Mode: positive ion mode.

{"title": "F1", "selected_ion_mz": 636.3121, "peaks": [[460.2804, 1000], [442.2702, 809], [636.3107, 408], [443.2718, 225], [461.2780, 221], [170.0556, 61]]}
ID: Precursor loses C6H8O6 to 460.2804. Low-mass fragments fit 170.0556 C6H8N3O3+. Eluted at 3.5 min.

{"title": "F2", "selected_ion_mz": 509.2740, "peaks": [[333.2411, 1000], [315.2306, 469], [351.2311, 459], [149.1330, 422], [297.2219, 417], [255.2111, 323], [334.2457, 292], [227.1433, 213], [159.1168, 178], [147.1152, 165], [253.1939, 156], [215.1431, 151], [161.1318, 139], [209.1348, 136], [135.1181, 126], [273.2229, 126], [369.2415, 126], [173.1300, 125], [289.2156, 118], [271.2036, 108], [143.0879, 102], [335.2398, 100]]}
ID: Best ion formula, uncertain: C27H41O9+. (p = 0.90). Eluted at 3.9 min.
Fragment ions: 149.1330: C11H17+; 159.1168: C12H15+; 161.1318: C12H17+; 215.1431: C15H19O+; 227.1433: C16H19O+; 255.2111: C19H27+; 289.2156: C19H29O2+; 297.2219: C21H29O+; 315.2306: C21H31O2+; 333.2411: C21H33O3+; 351.2311: C24H31O2+; 369.2415: C24H33O3+

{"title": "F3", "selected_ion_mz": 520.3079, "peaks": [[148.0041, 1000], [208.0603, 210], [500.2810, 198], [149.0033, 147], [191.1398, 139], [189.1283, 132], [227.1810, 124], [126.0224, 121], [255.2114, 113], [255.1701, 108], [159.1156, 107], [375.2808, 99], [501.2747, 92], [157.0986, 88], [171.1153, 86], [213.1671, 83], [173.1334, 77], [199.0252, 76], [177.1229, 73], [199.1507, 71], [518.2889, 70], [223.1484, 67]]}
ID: Ion formula C29H46NO5S+; adduct and structure open. This scan alone may not settle the call. Eluted at 4.9 min.

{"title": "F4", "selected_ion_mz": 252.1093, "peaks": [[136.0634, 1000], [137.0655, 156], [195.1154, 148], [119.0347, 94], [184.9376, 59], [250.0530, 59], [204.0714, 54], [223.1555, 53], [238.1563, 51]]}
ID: Unknown. Eluted at 0.4 min.

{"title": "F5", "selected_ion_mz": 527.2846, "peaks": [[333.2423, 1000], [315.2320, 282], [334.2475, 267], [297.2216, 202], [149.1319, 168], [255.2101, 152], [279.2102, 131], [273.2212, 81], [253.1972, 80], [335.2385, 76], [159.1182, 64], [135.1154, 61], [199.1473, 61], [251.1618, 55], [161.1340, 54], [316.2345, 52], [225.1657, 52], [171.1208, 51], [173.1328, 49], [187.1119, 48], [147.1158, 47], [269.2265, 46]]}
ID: Likely formula C27H42O10 ([M+H]+, ion C27H43O10+). (p = 0.84). Eluted at 3.9 min.
Possible structures for C27H42O10 [M+H]+ (probability): CC12CC(=O)C3C(CCC4CC(OC5OC(C(=O)O)C(O)C(O)C5O)CCC43C)C1CCC2C(O)CO, p=19%; CC12CCC(O)CC1CCC1C2CCC2(C)C1CCC2(O)C(=O)COC1OC(C(=O)O)C(O)C(O)C1O, p=4%; something else, p=77%
Fragment ions: 147.1158: C11H15+; 149.1319: C11H17+; 173.1328: C13H17+; 187.1119: C13H15O+; 199.1473: C15H19+; 255.2101: C19H27+; 269.2265: C20H29+; 273.2212: C19H29O+; 279.2102: C21H27+; 297.2216: C21H29O+; 315.2320: C21H31O2+; 333.2423: C21H33O3+

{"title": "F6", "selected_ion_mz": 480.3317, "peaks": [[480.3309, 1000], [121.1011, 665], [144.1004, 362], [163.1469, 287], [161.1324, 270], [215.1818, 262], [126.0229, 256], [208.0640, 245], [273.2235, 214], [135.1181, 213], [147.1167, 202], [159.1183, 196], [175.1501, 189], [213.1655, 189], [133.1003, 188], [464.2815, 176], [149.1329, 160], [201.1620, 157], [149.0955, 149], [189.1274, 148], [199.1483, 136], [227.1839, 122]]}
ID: Ion formula C27H46NO6+; adduct and structure open. Eluted at 4.9 min.

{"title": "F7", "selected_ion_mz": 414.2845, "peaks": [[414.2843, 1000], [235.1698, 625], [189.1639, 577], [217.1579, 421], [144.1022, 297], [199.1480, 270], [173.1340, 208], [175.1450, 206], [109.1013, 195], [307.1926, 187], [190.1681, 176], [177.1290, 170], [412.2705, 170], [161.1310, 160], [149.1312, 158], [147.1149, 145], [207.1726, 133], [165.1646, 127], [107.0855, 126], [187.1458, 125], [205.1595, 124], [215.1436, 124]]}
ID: Best ion formula, uncertain: C22H40NO6+. (p = 0.56). Eluted at 4.2 min.
Fragment ions: 107.0855: C8H11+; 109.1013: C8H13+; 144.1022: C7H14NO2+; 165.1646: C12H21+; 189.1639: C14H21+; 199.1480: C15H19+; 205.1595: C14H21O+; 215.1436: C15H19O+; 217.1579: C15H21O+; 235.1698: C15H23O2+; 414.2843: C22H40NO6+ precursor

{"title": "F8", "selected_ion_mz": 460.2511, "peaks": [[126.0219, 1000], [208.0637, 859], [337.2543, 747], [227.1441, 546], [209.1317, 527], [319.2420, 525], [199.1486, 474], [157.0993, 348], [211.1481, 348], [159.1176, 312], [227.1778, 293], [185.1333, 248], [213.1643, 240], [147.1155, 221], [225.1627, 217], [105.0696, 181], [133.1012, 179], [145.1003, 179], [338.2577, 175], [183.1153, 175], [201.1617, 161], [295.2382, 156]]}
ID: Low-mass fragments fit 133.1012 C10H13+, 105.0696 C8H9+. Eluted at 4.1 min.

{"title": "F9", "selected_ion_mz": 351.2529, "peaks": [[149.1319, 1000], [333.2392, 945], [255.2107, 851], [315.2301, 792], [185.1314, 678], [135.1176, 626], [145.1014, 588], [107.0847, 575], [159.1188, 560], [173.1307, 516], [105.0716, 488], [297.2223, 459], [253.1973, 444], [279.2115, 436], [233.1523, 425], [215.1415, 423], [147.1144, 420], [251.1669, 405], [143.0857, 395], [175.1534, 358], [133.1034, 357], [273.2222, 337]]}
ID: Best ion formula, uncertain: C21H35O4+. Another ion of the same compound would help confirm this. Eluted at 3.9 min.

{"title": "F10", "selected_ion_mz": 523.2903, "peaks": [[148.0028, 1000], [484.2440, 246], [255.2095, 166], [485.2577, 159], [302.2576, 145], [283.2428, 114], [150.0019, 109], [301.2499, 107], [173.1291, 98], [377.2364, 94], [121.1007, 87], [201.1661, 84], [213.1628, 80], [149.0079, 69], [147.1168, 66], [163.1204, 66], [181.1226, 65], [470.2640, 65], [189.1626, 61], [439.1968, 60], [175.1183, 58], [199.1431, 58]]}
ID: Ion formula C28H43O9+; adduct and structure open. Another ion of the same compound would help confirm this. Much of the strong signal is not assigned to this ion. Eluted at 4.4 min.

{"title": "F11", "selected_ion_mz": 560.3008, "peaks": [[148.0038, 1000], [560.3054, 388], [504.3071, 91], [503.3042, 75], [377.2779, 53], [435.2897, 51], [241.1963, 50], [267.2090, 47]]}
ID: Best ion formula, uncertain: C29H47NNaO6S+. (p = 0.76). Eluted at 4.7 min.
Fragment ions: 435.2897: C24H44NaO3S+; 560.3054: C29H47NNaO6S+ precursor

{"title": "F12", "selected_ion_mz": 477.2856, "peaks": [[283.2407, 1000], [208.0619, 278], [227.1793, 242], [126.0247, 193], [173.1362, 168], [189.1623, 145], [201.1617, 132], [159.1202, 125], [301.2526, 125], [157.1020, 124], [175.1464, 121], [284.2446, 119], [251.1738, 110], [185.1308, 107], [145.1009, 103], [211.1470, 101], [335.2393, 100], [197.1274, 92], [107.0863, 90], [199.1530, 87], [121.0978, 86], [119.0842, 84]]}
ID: Precursor loses C6H8O6 to 301.2526. Low-mass fragments fit 145.1009 C11H13+. Eluted at 4.4 min.

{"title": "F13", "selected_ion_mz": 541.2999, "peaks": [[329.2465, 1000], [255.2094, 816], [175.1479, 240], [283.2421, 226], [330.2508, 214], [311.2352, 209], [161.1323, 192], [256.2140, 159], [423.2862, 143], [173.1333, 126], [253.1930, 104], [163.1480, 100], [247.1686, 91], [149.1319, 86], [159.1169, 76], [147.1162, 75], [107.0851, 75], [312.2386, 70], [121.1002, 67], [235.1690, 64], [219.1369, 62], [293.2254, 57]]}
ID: Likely formula C28H44O10 ([M+H]+, ion C28H45O10+). Likely class: Steroids and steroid derivatives. (p = 0.77). Eluted at 4.4 min.
Fragment ions: 107.0851: C8H11+; 121.1002: C9H13+; 147.1162: C11H15+; 149.1319: C11H17+; 159.1169: C12H15+; 161.1323: C12H17+; 163.1480: C12H19+; 173.1333: C13H17+; 175.1479: C13H19+; 219.1369: C14H19O2+; 235.1690: C15H23O2+; 247.1686: C16H23O2+; 283.2421: C21H31+; 293.2254: C22H29+; 329.2465: C22H33O2+

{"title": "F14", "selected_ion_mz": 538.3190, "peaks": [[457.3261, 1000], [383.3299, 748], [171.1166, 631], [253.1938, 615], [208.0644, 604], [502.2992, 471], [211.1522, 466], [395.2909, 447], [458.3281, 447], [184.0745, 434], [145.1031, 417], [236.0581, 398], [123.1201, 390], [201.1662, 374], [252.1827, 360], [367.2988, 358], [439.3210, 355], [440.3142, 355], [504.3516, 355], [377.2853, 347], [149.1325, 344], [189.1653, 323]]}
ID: Precursor loses 2 H2O to 502.2992. Low-mass fragments fit 171.1166 C13H15+, 149.1325 C11H17+. Eluted at 4.9 min.

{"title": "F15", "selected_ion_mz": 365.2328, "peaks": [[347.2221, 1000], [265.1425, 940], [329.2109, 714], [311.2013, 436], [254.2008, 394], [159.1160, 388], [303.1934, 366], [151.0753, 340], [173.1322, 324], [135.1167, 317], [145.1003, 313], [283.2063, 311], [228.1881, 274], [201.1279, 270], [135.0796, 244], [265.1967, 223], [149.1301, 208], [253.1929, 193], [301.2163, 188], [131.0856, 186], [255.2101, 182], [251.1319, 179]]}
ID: Likely formula C21H32O5 ([M+H]+, ion C21H33O5+). (p = 0.78). Eluted at 4.4 min.
Possible structures for C21H32O5 [M+H]+ (probability): Tetrahydrocortisone, CC12CCC(O)CC1CCC1C2C(=O)CC2(C)C1CCC2(O)C(=O)CO, p=30%; 3a,11b,21-Trihydroxy-20-oxo-5b-pregnan-18-al, CC12CCC(O)CC1CCC1C2C(O)CC2(C=O)C(C(=O)CO)CCC12, p=20%; Tetrahydroaldosterone, CC12CCC(O)CC1CCC1C2C2CC3(C(O)O2)C(C(=O)CO)CCC13, p=20%; CC12CC(=O)C3C(CCC4CC(O)CCC43C)C1CCC2C(O)C(=O)O, p=4%; CC(=O)C1(O)C(O)CC2C3CCC4CC(O)CCC4(C)C3C(=O)CC21C, p=4%; something else, p=22%
Fragment ions: 131.0856: C10H11+; 135.0796: C9H11O+; 135.1167: C10H15+; 145.1003: C11H13+; 151.0753: C9H11O2+; 159.1160: C12H15+; 173.1322: C13H17+; 201.1279: C14H17O+; 228.1881: C17H24+•; 255.2101: C19H27+; 265.1425: C15H21O4+; 283.2063: C20H27O+ loss of CH6O4; 301.2163: C20H29O2+ loss of CH2O2 + H2O; 311.2013: C21H27O2+ loss of 3 H2O; 329.2109: C21H29O3+ loss of 2 H2O; 347.2221: C21H31O4+ loss of H2O

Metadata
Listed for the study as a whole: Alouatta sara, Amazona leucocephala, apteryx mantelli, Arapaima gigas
MS platform: maXis
Sample: order: pelecaniformes; material: gall bladder; extract: methanol (100%); method: positive ESI, C18, maXis qTOF
Dataset: BileAcid - AnimalExtracts 88 positive
